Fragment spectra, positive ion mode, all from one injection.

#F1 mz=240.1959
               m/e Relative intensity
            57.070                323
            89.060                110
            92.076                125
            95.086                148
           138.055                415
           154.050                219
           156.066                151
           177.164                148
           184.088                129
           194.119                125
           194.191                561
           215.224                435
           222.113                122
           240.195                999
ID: Ion formula C14H26NO2+; adduct and structure open. tR 94 s.

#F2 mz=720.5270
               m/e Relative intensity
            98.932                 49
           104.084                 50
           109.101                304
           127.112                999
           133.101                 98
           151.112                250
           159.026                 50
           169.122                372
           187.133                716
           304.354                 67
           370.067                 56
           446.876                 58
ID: Candidate ion formulas, none certain: C38H74NO11+ 0.62. Under C38H74NO11+: peaks explained: 187.133 C10H19O3+, 169.122 C10H17O2+, 151.112 C10H15O+, 133.101 C10H13+, 127.112 C8H15O+, 109.101 C8H13+. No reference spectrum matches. tR 94 s.

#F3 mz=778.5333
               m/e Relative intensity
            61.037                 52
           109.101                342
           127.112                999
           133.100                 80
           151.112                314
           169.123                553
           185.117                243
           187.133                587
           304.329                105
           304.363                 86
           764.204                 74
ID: Small ions: 169.123 C10H17O2+, 127.112 C8H15O+, 109.101 C8H13+. Formula: undetermined. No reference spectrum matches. tR 102 s.

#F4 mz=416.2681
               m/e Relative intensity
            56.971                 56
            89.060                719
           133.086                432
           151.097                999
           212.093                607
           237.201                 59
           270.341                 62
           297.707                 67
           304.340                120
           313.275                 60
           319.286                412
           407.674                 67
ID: Tentatively 2-[2-(2-dodecoxyethoxy)ethoxy]ethyl hydrogen sulfate, CCCCCCCCCCCCOCCOCCOCCOS(=O)(=O)O or a related isomer (C18H38O7S, [M+NH4]+). Class: Organic sulfuric acids and derivatives. Confidence 0.65. tR 104 s.
Peak assignments: m/z 89.060 C4H9O2+; m/z 133.086 C6H13O3+; m/z 151.097 C6H15O4+; m/z 319.286 C18H39O4+
Candidates for C18H38O7S [M+NH4]+, with the chance of each: 2-[2-(2-dodecoxyethoxy)ethoxy]ethyl hydrogen sulfate, CCCCCCCCCCCCOCCOCCOCCOS(=O)(=O)O: 0.65; none of these: 0.35

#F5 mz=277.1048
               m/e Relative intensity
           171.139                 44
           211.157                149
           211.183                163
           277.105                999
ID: Best ion formula, uncertain: C10H22KO6+. Another ion of the same compound would help confirm this. tR 105 s.

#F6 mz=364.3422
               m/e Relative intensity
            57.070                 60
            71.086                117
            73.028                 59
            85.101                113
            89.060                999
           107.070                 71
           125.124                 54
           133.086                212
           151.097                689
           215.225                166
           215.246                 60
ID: Tentatively 2-[2-(2-tetradecoxyethoxy)ethoxy]ethanol, CCCCCCCCCCCCCCOCCOCCOCCO or a related isomer (C20H42O4, [M+NH4]+). Confidence 0.52. tR 106 s.
Peak assignments: m/z 57.070 C4H9+; m/z 71.086 C5H11+; m/z 73.028 C3H5O2+; m/z 85.101 C6H13+; m/z 107.070 C4H11O3+; m/z 151.097 C6H15O4+
Candidates for C20H42O4 [M+NH4]+, with the chance of each: 2-[2-(2-tetradecoxyethoxy)ethoxy]ethanol, CCCCCCCCCCCCCCOCCOCCOCCO: 0.35; none of these: 0.65

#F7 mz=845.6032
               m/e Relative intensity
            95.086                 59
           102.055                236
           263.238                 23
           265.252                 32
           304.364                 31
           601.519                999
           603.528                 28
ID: Small ions: 102.055 C4H8NO2+, 95.086 C7H11+. Formula: undetermined. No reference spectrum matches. tR 111 s.

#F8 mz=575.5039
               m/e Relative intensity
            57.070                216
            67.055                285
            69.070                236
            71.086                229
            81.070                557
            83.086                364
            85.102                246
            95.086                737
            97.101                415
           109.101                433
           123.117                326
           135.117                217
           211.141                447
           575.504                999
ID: Ion C37H67O4+, likely [M+H-H2O]+ of C37H68O5; structure open. Confidence 0.74. tR 113 s.
Peak assignments: m/z 57.070 C4H9+; m/z 67.055 C5H7+; m/z 69.070 C5H9+; m/z 71.086 C5H11+; m/z 81.070 C6H9+; m/z 83.086 C6H11+; m/z 85.102 C6H13+; m/z 95.086 C7H11+; m/z 97.101 C7H13+; m/z 109.101 C8H13+; m/z 123.117 C9H15+; m/z 135.117 C10H15+; m/z 575.504 precursor

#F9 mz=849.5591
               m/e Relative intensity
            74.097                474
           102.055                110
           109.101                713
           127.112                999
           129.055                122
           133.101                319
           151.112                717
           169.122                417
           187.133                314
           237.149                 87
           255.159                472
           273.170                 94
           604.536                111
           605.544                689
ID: Best ion formula, uncertain: C44H81O15+. Confidence 0.51. tR 113 s.
Peak assignments: m/z 109.101 C8H13+; m/z 127.112 C8H15O+; m/z 129.055 C6H9O3+; m/z 133.101 C10H13+; m/z 151.112 C10H15O+; m/z 169.122 C10H17O2+; m/z 187.133 C10H19O3+; m/z 237.149 C14H21O3+; m/z 255.159 C14H23O4+; m/z 273.170 C14H25O5+
Candidates for C44H80O15 [M+H]+, with the chance of each: CCCCCC(O)CC(O)CC(=O)OC(CCCCC)CC(O)CC(=O)OC(CCCCC)CC(O)CC(=O)OC(CCCCC)CC(CC(=O)OCCO)OC(C)=O: 0.34; CCCCCCCC(=O)OCC1OC(OCC(O)C(O)C(O)C(O)CO)C(OC(=O)CCCCCCC)C(OC(=O)CCCCCCC)C1OC(=O)CCCCCCC: 0.05; none of these: 0.61

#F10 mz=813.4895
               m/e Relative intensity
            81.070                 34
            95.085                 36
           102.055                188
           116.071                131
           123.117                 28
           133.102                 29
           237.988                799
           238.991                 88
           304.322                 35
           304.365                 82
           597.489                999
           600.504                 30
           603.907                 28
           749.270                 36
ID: Small ions: 116.071 C5H10NO2+, 102.055 C4H8NO2+. Formula: undetermined. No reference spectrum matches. tR 115 s.

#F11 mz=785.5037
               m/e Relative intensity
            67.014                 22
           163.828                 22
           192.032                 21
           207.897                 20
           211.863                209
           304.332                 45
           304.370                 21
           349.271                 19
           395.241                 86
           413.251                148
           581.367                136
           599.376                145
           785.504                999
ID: Best ion formula, uncertain: C40H74NaO13+. Confidence 0.70. tR 117 s.
Peak assignments: m/z 349.271 C20H38NaO3+; m/z 413.251 C20H38NaO7+; m/z 581.367 C30H54NaO9+; m/z 599.376 C30H56NaO10+; m/z 785.504 precursor

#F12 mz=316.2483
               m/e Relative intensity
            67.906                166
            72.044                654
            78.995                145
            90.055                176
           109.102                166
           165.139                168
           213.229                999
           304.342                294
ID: Best ion formula, uncertain: C17H34NO4+. tR 152 s.

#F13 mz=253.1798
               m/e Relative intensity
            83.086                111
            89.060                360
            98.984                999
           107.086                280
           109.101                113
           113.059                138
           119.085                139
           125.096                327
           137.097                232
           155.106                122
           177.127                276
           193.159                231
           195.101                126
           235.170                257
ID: Ion C15H25O3+, likely [M+H]+ of C15H24O3; structure open. Confidence 0.92. tR 153 s.
Peak assignments: m/z 83.086 C6H11+; m/z 107.086 C8H11+; m/z 109.101 C8H13+; m/z 113.059 C6H9O2+; m/z 119.085 C9H11+; m/z 125.096 C8H13O+; m/z 137.097 C9H13O+; m/z 155.106 C9H15O2+; m/z 177.127 C12H17O+; m/z 193.159 C13H21O+; m/z 195.101 C11H15O3+; m/z 235.170 C15H23O2+
Candidates for C15H24O3 [M+H]+, with the chance of each: 7-methylidene-10-oxo-4-propan-2-ylundec-5-enoic acid, C=C(C=CC(CCC(=O)O)C(C)C)CCC(C)=O: 0.05; CC(=O)CCC(C1=CC(C)(O)CCC1=O)C(C)C: 0.04; CC(=O)CCC1C(=O)C=C(C(C)(C)O)CCC1C: 0.04; none of these: 0.87

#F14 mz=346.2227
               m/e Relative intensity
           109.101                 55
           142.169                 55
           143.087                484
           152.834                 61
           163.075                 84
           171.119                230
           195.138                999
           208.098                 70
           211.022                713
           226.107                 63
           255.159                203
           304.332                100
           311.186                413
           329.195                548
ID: Best ion formula, uncertain: C17H32NO6+. Confidence 0.79. tR 157 s.
Peak assignments: m/z 109.101 C8H13+; m/z 163.075 C10H11O2+; m/z 195.138 C12H19O2+; m/z 255.159 C14H23O4+; m/z 311.186 C17H27O5+; m/z 329.195 C17H29O6+
Candidates for C17H28O6 [M+NH4]+, with the chance of each: CCOC(=O)C1(CC(C)(C)C(=O)OC)CCC2(CC1)OCCO2: 0.11; none of these: 0.89

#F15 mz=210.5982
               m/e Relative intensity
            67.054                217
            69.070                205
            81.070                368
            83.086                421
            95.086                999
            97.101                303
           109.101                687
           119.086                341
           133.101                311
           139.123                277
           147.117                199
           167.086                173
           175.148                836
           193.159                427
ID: Formula: undetermined. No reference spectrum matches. tR 162 s.

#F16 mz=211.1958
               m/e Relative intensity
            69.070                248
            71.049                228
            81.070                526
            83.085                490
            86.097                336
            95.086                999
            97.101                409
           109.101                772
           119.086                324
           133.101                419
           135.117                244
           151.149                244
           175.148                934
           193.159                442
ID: Formula: undetermined. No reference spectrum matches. tR 165 s.

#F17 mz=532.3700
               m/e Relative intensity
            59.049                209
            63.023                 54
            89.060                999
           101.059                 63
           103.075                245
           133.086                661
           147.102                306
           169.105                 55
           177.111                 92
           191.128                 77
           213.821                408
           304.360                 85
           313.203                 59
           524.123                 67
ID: Ion C24H54NO11+, likely [M+NH4]+ of C24H50O11; structure open. Confidence 0.87. tR 178 s.
Peak assignments: m/z 59.049 C3H7O+; m/z 63.023 C5H3+; m/z 89.060 C4H9O2+; m/z 101.059 C5H9O2+; m/z 103.075 C5H11O2+; m/z 133.086 C6H13O3+; m/z 147.102 C7H15O3+; m/z 177.111 C8H17O4+; m/z 191.128 C9H19O4+
Candidates for C24H50O11 [M+NH4]+, with the chance of each: COCCOCCOCCOCCOCCOCCOCCOCCOCCOCCOC(C)C: 0.17; none of these: 0.83

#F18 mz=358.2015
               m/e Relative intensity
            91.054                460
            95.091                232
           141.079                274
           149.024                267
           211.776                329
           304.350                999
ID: Best ion formula, uncertain: C21H28NO4+. tR 198 s.

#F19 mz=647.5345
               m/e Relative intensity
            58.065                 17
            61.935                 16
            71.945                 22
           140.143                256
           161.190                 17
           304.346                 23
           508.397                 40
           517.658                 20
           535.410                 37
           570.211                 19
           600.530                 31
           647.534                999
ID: Small ions: 140.143 C9H18N+, 58.065 C3H8N+. Formula: undetermined. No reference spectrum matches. tR 221 s.

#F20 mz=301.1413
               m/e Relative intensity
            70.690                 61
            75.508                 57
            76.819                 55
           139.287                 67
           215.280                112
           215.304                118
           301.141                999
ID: Ion formula C16H22NaO4+; adduct and structure open. Another ion of the same compound would help confirm this. tR 229 s.

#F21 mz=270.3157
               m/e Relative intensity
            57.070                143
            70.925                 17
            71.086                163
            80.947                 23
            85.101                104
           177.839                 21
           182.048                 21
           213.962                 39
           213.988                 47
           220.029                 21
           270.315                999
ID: Ion formula C18H40N+; adduct and structure open. Class: Organonitrogen compounds. A better scan would help confirm this. Confidence 0.98. tR 248 s.
Peak assignments: m/z 57.070 C4H9+; m/z 71.086 C5H11+; m/z 85.101 C6H13+; m/z 270.315 precursor

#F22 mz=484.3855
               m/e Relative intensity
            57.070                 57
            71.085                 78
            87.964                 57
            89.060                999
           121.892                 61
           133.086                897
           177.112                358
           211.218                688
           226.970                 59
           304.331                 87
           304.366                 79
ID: Best ion formula, uncertain: C24H54NO8+. Confidence 0.57. tR 275 s.
Peak assignments: m/z 57.070 C4H9+; m/z 71.085 C5H11+; m/z 89.060 C4H9O2+; m/z 133.086 C6H13O3+; m/z 177.112 C8H17O4+
Candidates for C24H50O8 [M+NH4]+, with the chance of each: CCCCCCCCCCOCCOCCOCCOCCOCCOCCOCCO: 0.39; none of these: 0.61

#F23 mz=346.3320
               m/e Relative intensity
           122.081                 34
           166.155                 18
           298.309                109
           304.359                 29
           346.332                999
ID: Ion C20H44NO3+, likely [M+H]+ of C20H43NO3; structure open. Confidence 0.72. tR 285 s.
Peak assignments: m/z 122.081 C4H12NO3+; m/z 298.309 C19H40NO+; m/z 346.332 precursor
Candidates for C20H40O3 [M+NH4]+, with the chance of each: Glycol stearate, CCCCCCCCCCCCCCCCCC(=O)OCCO: 0.19; none of these: 0.81

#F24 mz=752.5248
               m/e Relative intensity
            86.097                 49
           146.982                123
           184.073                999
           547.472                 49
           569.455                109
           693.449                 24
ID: Best ion formula, uncertain: C42H75NO8P+. Confidence 0.50. tR 298 s.
Peak assignments: m/z 86.097 C5H12N+; m/z 184.073 C5H15NO4P+; m/z 547.472 C35H63O4+

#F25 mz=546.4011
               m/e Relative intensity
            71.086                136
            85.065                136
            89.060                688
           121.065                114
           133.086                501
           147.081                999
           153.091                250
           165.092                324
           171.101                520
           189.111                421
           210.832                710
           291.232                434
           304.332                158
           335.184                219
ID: Ion C29H56NO8+, likely [M+NH4]+ of C29H52O8; structure open. Confidence 0.77. tR 335 s.
Peak assignments: m/z 71.086 C5H11+; m/z 85.065 C5H9O+; m/z 121.065 C8H9O+; m/z 147.081 C10H11O+; m/z 153.091 C9H13O2+; m/z 165.092 C10H13O2+; m/z 171.101 C9H15O3+; m/z 189.111 C9H17O4+; m/z 291.232 C19H31O2+
Candidates for C29H52O8 [M+NH4]+, with the chance of each: CCCCCCCCCc1ccc(OCCOCCOCCOCCOCCOCCOCCO)cc1: 0.44; CC(C)CCCCCCc1ccc(OCCOCCOCCOCCOCCOCCOCCO)cc1: 0.06; none of these: 0.50

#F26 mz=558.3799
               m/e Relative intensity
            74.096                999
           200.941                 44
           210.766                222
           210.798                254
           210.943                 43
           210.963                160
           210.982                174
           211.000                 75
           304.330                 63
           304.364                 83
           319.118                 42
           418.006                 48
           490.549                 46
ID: Best ion formula, uncertain: C33H52NO6+. Confidence 0.59. tR 336 s.
Peak assignments: m/z 74.096 C4H12N+; m/z 319.118 C17H19O6+

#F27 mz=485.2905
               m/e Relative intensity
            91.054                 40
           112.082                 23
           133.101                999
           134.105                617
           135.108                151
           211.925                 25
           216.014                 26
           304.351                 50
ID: Tentatively CCCc1ccc(C2OC(C(O)CO)C3OC(c4ccc(CCC)cc4)OC(CCC)C3O2)cc1 or a related isomer (C29H40O6, [M+H]+). Another ion of the same compound would help confirm this. Confidence 0.52. tR 339 s.
Peak assignments: m/z 91.054 C7H7+; m/z 133.101 C10H13+

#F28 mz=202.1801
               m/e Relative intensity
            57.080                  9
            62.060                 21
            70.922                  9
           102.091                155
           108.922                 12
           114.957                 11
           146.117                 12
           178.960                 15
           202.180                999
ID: [M+H]+ of C11H23NO2, probably 4-Hydroxy-1-(2-hydroxyethyl)-2,2,6,6-tetramethylpiperidine, CC1(C)CC(O)CC(C)(C)N1CCO. Class: Piperidines. Confidence 0.76. tR 339 s.
Peak assignments: m/z 62.060 C2H8NO+; m/z 102.091 C5H12NO+; m/z 146.117 C7H16NO2+; m/z 202.180 precursor
Candidates for C11H23NO2 [M+H]+, with the chance of each: 4-Hydroxy-1-(2-hydroxyethyl)-2,2,6,6-tetramethylpiperidine, CC1(C)CC(O)CC(C)(C)N1CCO: 0.76; 1-(2-hydroxyethyl)-2,2,5,6-tetramethylpiperidin-4-ol, CC1C(O)CC(C)(C)N(CCO)C1C: 0.04; 1-(2-hydroxyethyl)-2,2,5,5-tetramethylpiperidin-4-ol, CC1(C)CN(CCO)C(C)(C)CC1O: 0.04; none of these: 0.16

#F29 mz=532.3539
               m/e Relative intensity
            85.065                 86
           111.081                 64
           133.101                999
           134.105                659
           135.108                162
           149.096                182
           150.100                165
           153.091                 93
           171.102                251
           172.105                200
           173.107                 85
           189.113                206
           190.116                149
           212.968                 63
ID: Best ion formula, uncertain: C31H48NO6+. The selected precursor is its M+2 isotope peak. Confidence 0.64. tR 349 s.

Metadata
Species: Komagataella phaffii
Instrument: Q Exactive HF
Study design: Lipidomics of the yeast Komagataella phaffii was used as a benchmark material to validate lipid class quantification. Six replicate data-dependent runs were acquired with two-dimensional HILIC and reverse-phase LC-MS/MS in positive ion mode. There are no experimental groups to compare.
Material: yeast cells lipid extract
Method: 2D HILIC-RP LC-MS/MS, positive mode, Q Exactive HF, data-dependent
Study: Komagataella phaffii lipids 2D RP HILIC
MassIVE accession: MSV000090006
